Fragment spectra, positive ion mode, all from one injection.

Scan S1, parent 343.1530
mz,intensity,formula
99.0066,126,
99.0442,101,C5H7O2+
105.0354,346,C7H5O+
106.0345,133,
109.1065,124,
125.0959,122,C8H13O+
135.0426,122,
141.1228,100,
163.0780,999,C10H11O2+
164.0811,387,
181.0280,107,
215.1796,92,
221.1518,92,
283.2587,90,
301.1894,120,
328.2180,107,
341.1977,98,
341.2715,231,
ID: [M+H]+ of C20H22O5; probably Di(propylene glycol) dibenzoate, CC(COCC(C)OC(=O)c1ccccc1)OC(=O)c1ccccc1 or a near isomer. (p = 0.74). Eluted at 8.1 min.
Chance of each structure for C20H22O5 [M+H]+: 0.43 Di(propylene glycol) dibenzoate, CC(COCC(C)OC(=O)c1ccccc1)OC(=O)c1ccccc1 | 0.06 2-(2-benzoyloxypropoxy)propyl benzoate, CC(COC(=O)c1ccccc1)OCC(C)OC(=O)c1ccccc1 | 0.51 other

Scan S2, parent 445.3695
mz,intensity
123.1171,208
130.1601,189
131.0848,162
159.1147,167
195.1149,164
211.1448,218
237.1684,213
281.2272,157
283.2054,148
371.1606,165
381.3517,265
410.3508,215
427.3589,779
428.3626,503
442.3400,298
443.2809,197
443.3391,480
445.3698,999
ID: Tentative composition C29H49O3+. Eluted at 8.3 min.

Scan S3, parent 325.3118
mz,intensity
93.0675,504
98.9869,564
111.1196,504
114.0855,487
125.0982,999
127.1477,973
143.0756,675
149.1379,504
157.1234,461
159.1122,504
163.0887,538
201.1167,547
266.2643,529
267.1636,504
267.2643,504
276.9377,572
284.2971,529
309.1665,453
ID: Tentative composition C21H41O2+. Much of the strong signal is not assigned to this ion. Eluted at 8.4 min.

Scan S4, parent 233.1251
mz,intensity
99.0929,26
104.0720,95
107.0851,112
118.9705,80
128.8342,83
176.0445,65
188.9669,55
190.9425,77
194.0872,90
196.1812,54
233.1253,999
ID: Fragments with one fitting formula: 104.0720 C4H10NO2+, 99.0929 C5H11N2+. No formula scored well. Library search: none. Eluted at 9.5 min.

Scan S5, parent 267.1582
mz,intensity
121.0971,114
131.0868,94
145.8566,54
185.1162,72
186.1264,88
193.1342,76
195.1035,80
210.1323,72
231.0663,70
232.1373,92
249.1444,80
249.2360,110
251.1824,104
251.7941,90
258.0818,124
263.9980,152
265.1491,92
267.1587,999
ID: Tentative composition C15H23O4+. The call may need more than this one scan. Eluted at 9.8 min.

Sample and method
Organism: Homo sapiens
Instrument: maXis
Study design: Skin and body-site metabolomes of human volunteers (surfers) sampled at several body sites. Each volunteer was swabbed at up to nine body sites, allowing comparison of metabolite profiles between body sites.
Preparation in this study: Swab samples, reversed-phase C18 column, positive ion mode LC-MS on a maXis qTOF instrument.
Material: skin swab, foot
Method: C18 column, positive mode, maXis
Title: Surferbiome Morocco
